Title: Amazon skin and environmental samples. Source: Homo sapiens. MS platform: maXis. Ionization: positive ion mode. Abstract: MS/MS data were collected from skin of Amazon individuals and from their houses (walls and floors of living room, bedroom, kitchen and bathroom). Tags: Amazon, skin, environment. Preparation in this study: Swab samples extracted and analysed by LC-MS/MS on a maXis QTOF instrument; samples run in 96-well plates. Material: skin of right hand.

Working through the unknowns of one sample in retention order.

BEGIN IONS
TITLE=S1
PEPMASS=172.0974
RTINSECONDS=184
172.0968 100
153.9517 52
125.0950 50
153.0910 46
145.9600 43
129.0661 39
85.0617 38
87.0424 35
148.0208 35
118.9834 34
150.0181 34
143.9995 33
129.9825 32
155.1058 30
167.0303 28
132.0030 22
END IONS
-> Ion formula probably C8H14NO3+. A better scan would help confirm this. Some main peaks are unassigned, so the spectrum may be mixed.

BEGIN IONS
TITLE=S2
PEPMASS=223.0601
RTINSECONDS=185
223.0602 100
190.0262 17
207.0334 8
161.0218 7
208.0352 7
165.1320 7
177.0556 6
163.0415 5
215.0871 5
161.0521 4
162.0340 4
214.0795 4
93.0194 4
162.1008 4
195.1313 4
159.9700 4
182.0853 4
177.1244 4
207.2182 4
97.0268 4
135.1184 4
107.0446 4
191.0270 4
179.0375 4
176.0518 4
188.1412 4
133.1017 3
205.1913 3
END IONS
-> Composition C11H11O5+; not identified further.

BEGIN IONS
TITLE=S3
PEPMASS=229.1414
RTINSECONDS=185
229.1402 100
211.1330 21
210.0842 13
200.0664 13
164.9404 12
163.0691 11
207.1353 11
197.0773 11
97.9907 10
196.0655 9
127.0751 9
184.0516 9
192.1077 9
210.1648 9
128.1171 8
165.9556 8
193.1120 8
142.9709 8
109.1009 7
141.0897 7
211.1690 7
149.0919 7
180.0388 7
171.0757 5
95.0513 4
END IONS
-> Ion formula probably C10H22NaO4+. Another ion of the same compound would help confirm this.
